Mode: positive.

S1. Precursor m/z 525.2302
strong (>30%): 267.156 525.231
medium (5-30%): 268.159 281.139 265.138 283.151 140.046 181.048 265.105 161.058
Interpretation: Tentative composition C26H37O11+. A better scan would help confirm this. Some main peaks are unassigned, so the spectrum may be mixed. Observed at 3.2 min.

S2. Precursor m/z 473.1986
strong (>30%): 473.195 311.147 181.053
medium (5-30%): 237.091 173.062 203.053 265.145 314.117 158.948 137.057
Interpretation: Precursor loses C6H10O5 to 311.147. No confident formula. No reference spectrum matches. Observed at 3.2 min.

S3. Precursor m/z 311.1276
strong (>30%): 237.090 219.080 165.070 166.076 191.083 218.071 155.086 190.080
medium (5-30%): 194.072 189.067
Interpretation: Ion C19H19O4+, likely [M+H]+ of C19H18O4; structure open. Observed at 3.4 min.

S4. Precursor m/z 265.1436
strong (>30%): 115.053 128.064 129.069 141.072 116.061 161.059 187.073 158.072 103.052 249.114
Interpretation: Ion C15H21O4+, likely [M+H]+ of C15H20O4; structure open. Some main peaks are unassigned, so the spectrum may be mixed. Observed at 2.8 min.

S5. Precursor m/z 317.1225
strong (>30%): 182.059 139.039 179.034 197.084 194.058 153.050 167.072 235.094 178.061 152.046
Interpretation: The ion is C14H21O8+. A better scan would help confirm this. Some main peaks are unassigned, so the spectrum may be mixed. Observed at 2.7 min.

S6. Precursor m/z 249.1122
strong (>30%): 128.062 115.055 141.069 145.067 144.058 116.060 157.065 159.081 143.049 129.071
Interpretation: The ion is C14H17O4+. A better scan would help confirm this. Observed at 2.9 min.

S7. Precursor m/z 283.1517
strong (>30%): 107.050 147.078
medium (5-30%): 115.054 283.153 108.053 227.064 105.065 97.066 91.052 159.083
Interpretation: Small ions: 115.054 C9H7+, 105.065 C3H9N2O2+. No confident formula. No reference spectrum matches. Observed at 3.4 min.

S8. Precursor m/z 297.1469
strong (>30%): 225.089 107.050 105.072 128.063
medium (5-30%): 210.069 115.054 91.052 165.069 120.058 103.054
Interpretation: Tentative composition C19H21O3+. A better scan would help confirm this. Observed at 3.9 min.

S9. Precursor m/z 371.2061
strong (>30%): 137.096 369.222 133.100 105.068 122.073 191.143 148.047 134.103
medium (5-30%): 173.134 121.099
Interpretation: Tentative composition C19H31O7+. Some main peaks are unassigned, so the spectrum may be mixed. Observed at 3.2 min.

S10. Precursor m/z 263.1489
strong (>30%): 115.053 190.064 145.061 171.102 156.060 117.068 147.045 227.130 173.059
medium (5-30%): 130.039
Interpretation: Tentative composition C12H23O6+. This spectrum alone may not be enough to confirm it. Observed at 3.3 min.

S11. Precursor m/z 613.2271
strong (>30%): 167.070 [C9H11O3+] 181.050 [C9H9O4+] 107.049 [C7H7O+] 611.338 173.060 [C11H9O2+]
medium (5-30%): 349.197 [C27H25+] 613.226 [C32H37O12+ precursor] 283.167 610.320 335.089 [C20H15O5+]
Interpretation: Tentative composition C32H37O12+. Class: Furanoid lignans. Observed at 3.8 min.

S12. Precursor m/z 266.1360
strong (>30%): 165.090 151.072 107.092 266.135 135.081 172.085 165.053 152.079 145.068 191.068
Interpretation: No confident formula. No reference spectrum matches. Observed at 3.8 min.

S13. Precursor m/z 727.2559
strong (>30%): 727.256 [C35H44NaO15+ precursor]
medium (5-30%): 725.244 181.050 [C9H9O4+] 163.114 351.214 335.175 365.190 [C27H25O+] 387.228 [C25H32NaO2+] 129.069 [C10H9+] 383.202
Interpretation: Ion C35H44NaO15+, likely [M+Na]+ of C35H44O15; structure open. This ion alone may not settle the call. Observed at 3.7 min.

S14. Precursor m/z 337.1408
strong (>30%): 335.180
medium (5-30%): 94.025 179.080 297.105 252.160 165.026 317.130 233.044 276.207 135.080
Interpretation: Tentative composition C19H22NaO4+. Some main peaks are unassigned, so the spectrum may be mixed. Observed at 3.9 min.

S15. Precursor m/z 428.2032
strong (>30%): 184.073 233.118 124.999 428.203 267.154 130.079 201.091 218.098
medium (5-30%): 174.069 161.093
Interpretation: No confident formula. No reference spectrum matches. Observed at 3.0 min.

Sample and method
Source given for the study: Homo sapiens
Instrument: maXis
Preparation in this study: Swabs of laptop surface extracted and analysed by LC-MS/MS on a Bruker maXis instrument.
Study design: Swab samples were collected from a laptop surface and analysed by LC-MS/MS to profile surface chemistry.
Setting: laptop surface
Material: laptop surface swab
Study: laptop v3
Tags: Laptop
Repository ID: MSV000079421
